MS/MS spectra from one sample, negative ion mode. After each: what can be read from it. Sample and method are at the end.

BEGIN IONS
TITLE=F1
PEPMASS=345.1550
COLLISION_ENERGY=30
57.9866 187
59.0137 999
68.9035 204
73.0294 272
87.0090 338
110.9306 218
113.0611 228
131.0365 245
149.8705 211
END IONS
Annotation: Ion formula probably C16H25O8-. Confidence 0.66. Eluted at 3.6 min.
Peak assignments: m/z 59.0137 C2H3O2-; m/z 73.0294 C3H5O2-; m/z 87.0090 C3H3O3-; m/z 113.0611 C6H9O2-

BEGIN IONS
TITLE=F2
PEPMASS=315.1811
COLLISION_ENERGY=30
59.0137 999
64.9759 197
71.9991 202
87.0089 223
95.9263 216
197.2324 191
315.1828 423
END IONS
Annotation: Ion formula probably C16H27O6-. Confidence 0.59. The spectrum may be mixed. Eluted at 3.5 min.
Peak assignments: m/z 59.0137 C2H3O2-; m/z 87.0089 C3H3O3-; m/z 315.1828 precursor

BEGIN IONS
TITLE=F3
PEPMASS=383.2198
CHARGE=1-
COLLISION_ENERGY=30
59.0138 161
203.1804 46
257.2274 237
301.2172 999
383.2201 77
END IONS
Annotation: Ion formula probably C24H31O4-. Confidence 0.71. Eluted at 3.6 min.
Peak assignments: m/z 59.0138 C2H3O2-; m/z 203.1804 C15H23-; m/z 301.2172 C20H29O2- (loss of C4H2O2); m/z 383.2201 precursor

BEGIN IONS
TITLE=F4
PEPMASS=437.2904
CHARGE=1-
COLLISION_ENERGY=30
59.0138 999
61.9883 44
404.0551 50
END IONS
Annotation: Ion formula probably C25H41O6-. A better scan would help confirm this. Confidence 0.87. Eluted at 3.6 min.
Peak assignments: m/z 59.0138 C2H3O2-

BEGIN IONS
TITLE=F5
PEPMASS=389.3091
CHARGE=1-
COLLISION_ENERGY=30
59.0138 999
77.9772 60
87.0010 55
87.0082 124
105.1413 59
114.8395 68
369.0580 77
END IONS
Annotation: Ion formula probably C21H42NO5-. What was isolated is the M+1 isotope of that ion. Confidence 0.84. The spectrum may be mixed. Eluted at 3.6 min.

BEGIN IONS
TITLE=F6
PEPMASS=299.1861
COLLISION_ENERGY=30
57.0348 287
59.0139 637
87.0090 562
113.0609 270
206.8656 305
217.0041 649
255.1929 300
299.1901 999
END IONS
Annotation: C16H27O5-; most likely C16H28O5 as [M-H]-. No structure assigned. A better scan would help confirm this. Confidence 0.70. The spectrum may be mixed. Eluted at 3.6 min.
Peak assignments: m/z 57.0348 C3H5O-; m/z 59.0139 C2H3O2-; m/z 87.0090 C3H3O3-; m/z 113.0609 C6H9O2-

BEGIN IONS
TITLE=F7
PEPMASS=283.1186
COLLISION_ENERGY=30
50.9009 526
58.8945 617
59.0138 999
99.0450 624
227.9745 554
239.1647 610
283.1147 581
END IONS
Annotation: Ion formula probably C14H19O6-. A better scan would help confirm this. The spectrum may be mixed. Eluted at 3.6 min.

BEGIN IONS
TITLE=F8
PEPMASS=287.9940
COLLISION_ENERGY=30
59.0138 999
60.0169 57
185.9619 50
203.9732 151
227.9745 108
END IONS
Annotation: Formula candidates: C8H8N3O5P2- (79% of fragment height). Eluted at 3.6 min.

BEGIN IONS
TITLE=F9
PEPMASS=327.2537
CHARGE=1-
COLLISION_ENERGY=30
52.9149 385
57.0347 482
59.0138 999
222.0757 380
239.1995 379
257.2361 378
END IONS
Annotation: Ion formula probably C19H35O4-. Eluted at 3.6 min.

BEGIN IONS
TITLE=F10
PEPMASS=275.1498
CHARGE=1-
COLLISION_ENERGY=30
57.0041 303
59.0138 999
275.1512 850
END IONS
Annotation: Composition C13H23O6-; not identified further. A better scan would help confirm this. Confidence 0.97. Eluted at 3.6 min.
Peak assignments: m/z 59.0138 C2H3O2-; m/z 275.1512 precursor

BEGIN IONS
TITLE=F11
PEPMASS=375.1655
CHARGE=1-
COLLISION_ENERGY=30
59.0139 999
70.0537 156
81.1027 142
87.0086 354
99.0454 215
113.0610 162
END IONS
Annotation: Ion formula probably C17H27O9-. Confidence 0.62. The spectrum may be mixed. Eluted at 3.6 min.
Peak assignments: m/z 59.0139 C2H3O2-; m/z 87.0086 C3H3O3-; m/z 99.0454 C5H7O2-; m/z 113.0610 C6H9O2-

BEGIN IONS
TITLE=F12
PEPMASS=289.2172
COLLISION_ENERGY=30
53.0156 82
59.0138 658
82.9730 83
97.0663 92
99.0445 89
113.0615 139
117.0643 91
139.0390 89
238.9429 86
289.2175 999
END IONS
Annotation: Composition C19H29O2-; not identified further. A better scan would help confirm this. Confidence 0.91. Eluted at 3.6 min.
Peak assignments: m/z 59.0138 C2H3O2-; m/z 97.0663 C6H9O-; m/z 99.0445 C5H7O2-; m/z 113.0615 C6H9O2-; m/z 289.2175 precursor

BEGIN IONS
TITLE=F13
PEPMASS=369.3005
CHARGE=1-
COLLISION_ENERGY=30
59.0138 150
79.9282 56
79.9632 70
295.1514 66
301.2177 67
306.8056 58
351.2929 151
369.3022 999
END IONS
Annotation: Ion formula probably C22H41O4-. The spectrum may be mixed. Eluted at 3.6 min.

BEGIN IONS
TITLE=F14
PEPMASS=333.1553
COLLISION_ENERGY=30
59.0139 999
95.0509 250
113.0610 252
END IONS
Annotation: Ion formula probably C15H25O8-. Confidence 0.51. Eluted at 3.6 min.
Peak assignments: m/z 59.0139 C2H3O2-; m/z 95.0509 C6H7O-; m/z 113.0610 C6H9O2-

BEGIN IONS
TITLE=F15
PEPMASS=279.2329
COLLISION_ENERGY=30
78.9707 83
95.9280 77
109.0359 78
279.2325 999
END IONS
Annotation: Composition C18H31O2-; not identified further. A better scan would help confirm this. Eluted at 3.6 min.

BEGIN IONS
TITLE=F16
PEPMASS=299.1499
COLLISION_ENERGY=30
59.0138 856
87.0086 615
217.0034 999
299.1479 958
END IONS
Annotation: Ion formula probably C15H23O6-. Another ion of the same compound would help confirm this. Confidence 0.87. The spectrum may be mixed. Eluted at 3.6 min.
Peak assignments: m/z 59.0138 C2H3O2-; m/z 87.0086 C3H3O3-; m/z 299.1479 precursor

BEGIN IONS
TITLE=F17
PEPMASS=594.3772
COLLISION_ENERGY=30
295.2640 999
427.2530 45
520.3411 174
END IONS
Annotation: Tentatively the lipid LPC 19:1 (C27H54NO7P, [M+CH3COO]-). A better scan would help confirm this. Confidence 0.54. Eluted at 3.6 min.
Peak assignments: m/z 295.2640 C19H35O2-; m/z 520.3411 C26H51NO7P- (loss of C3H6O2)

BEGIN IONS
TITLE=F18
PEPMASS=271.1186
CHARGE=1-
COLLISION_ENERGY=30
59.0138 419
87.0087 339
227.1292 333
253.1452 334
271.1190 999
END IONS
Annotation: Ion formula probably C13H19O6-. Confidence 0.54. The spectrum may be mixed. Eluted at 3.6 min.
Peak assignments: m/z 59.0138 C2H3O2-; m/z 87.0087 C3H3O3-; m/z 227.1292 C12H19O4- (loss of CO2); m/z 271.1190 precursor

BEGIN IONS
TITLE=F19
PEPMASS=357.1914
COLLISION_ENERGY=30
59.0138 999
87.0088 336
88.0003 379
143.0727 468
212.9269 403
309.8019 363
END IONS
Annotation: Composition C18H29O7-; not identified further. A better scan would help confirm this. The spectrum may be mixed. Eluted at 3.6 min.

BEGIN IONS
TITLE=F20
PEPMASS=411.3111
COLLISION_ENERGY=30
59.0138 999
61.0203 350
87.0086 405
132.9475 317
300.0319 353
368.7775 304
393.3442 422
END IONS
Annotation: Ion formula probably C24H43O5-. A better scan would help confirm this. The spectrum may be mixed. Eluted at 3.5 min.

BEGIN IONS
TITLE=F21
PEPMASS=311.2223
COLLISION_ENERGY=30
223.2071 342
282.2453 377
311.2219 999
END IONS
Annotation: Ion formula probably C18H31O4-. A better scan would help confirm this. The spectrum may be mixed. Eluted at 3.6 min.

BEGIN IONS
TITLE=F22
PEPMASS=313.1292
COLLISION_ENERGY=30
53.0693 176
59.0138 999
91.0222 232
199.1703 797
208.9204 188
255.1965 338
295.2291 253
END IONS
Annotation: Composition C15H21O7-; not identified further. A better scan would help confirm this. The spectrum may be mixed. Eluted at 3.5 min.

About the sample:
Sample origin: Caenorhabditis elegans
MS platform: Thermo Orbitrap ID-X Tribrid
Medium: NGM plates with OP50, 51 mM NaCl
Method: negative mode lipidomics, C18
Time: day 1 adult
Genotype: wild type
Material: whole worms (day 1 adults)
Sample metadata: sample source: C.Elegans tissue
Project: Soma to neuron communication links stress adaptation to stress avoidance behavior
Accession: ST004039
